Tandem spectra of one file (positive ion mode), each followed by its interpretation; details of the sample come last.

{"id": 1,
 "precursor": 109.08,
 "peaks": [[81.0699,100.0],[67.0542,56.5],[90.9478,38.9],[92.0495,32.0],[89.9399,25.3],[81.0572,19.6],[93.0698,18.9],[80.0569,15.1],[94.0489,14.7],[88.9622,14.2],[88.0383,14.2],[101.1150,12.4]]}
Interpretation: No confident formula. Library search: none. RT 31.6 min.

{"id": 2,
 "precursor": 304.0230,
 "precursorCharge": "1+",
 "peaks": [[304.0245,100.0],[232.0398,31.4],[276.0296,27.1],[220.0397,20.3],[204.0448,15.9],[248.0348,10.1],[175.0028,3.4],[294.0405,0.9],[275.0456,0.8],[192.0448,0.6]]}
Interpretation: Reads as metal adduct ion. (p = 0.57). RT 31.7 min.

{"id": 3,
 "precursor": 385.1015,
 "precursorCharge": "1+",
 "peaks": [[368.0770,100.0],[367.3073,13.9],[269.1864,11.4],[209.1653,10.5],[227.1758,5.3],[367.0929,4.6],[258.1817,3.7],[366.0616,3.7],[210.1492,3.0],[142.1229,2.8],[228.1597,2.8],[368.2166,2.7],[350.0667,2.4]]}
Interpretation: No confident formula. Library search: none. RT 31.7 min.

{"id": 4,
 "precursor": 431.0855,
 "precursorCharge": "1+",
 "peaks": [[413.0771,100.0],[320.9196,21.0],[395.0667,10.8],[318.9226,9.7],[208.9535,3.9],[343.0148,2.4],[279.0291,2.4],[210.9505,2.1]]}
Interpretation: No confident formula. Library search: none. RT 31.9 min.

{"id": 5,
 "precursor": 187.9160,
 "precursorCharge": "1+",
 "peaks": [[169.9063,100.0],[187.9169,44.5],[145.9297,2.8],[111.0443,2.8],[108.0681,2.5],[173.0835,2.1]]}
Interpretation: Reads as inorganic or metal-containing ion. (p = 0.80). RT 32.0 min.

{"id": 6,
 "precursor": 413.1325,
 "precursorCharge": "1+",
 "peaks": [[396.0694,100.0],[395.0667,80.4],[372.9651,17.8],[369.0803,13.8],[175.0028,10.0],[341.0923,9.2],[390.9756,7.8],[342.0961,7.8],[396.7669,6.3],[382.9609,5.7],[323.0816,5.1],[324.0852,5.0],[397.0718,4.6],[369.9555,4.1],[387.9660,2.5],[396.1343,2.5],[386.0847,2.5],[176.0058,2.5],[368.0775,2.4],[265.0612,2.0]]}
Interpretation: Probably not a sample metabolite as such: iron adduct ion, FeC14H31NO9+. (p = 0.69). RT 32.1 min.

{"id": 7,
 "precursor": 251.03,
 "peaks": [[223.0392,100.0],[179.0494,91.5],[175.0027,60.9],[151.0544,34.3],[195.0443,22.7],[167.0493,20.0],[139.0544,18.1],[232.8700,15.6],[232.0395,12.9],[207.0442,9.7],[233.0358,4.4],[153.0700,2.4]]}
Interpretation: Probably not a sample metabolite as such: calcium adduct ion, CaC10H13NO2S+. (p = 0.72). RT 32.1 min.

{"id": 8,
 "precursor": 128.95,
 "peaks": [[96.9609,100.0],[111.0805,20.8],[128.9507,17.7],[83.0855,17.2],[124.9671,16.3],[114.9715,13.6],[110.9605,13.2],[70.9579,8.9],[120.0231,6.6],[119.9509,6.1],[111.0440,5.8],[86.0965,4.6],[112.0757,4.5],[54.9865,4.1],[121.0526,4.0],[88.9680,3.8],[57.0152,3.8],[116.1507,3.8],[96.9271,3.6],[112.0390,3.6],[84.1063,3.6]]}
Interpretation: Reads as inorganic or metal-containing ion. (p = 0.80). RT 32.1 min.

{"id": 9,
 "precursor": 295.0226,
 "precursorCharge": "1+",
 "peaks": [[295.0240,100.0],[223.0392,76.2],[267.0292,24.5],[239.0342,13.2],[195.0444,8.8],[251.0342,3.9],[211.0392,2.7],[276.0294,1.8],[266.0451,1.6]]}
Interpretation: No confident formula. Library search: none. RT 32.3 min.

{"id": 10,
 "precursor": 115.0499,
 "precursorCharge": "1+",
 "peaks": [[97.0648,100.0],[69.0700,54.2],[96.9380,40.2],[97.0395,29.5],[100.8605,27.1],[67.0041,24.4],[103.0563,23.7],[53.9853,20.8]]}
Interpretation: No confident formula. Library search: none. RT 32.4 min.

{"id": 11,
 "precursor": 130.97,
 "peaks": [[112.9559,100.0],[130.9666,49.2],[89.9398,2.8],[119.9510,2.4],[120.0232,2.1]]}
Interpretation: Reads as inorganic or metal-containing ion. (p = 0.80). RT 32.4 min.

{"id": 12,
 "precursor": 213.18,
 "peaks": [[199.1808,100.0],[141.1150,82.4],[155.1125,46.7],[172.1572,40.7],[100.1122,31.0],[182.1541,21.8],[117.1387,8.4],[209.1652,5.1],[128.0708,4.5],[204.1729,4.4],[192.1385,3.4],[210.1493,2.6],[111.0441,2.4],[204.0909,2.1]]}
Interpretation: No confident formula. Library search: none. RT 32.5 min.

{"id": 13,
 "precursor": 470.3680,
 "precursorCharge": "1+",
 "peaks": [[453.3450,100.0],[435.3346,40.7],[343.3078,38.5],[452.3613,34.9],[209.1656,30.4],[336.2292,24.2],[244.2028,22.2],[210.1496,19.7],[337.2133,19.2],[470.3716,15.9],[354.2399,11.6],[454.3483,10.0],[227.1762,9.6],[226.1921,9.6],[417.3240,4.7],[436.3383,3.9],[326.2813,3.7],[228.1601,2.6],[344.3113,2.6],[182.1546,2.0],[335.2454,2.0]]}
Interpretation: No confident formula. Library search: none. RT 32.5 min.

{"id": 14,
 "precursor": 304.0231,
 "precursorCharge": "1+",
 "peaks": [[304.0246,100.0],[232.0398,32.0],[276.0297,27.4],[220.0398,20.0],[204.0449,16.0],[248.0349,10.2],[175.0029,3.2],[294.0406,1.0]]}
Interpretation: Reads as metal adduct ion. (p = 0.57). RT 32.7 min.

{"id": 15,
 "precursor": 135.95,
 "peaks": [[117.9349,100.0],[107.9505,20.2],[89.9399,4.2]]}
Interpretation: Reads as inorganic or metal-containing ion. (p = 0.80). RT 32.7 min.

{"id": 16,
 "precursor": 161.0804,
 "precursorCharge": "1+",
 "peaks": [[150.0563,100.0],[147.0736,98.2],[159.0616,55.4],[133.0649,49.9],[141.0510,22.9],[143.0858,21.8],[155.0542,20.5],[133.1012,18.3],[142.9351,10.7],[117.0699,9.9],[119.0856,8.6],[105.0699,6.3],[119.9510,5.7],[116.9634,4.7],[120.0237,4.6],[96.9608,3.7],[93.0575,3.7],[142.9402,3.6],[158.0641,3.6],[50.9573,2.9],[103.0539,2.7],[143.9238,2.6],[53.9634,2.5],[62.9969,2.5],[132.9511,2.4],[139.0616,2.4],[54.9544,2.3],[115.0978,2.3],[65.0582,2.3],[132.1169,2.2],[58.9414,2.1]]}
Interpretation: No confident formula. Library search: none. RT 32.9 min.

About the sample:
Source given for the study: environmental samples
Acquired on: LTQ Orbitrap Velos Pro
Time: day 0
Treatment: DBNPA biocide
Health: hydraulic fracturing unimpacted
Setting: East Elk stream
Material: stream water
Microcosm type: biotic
Title: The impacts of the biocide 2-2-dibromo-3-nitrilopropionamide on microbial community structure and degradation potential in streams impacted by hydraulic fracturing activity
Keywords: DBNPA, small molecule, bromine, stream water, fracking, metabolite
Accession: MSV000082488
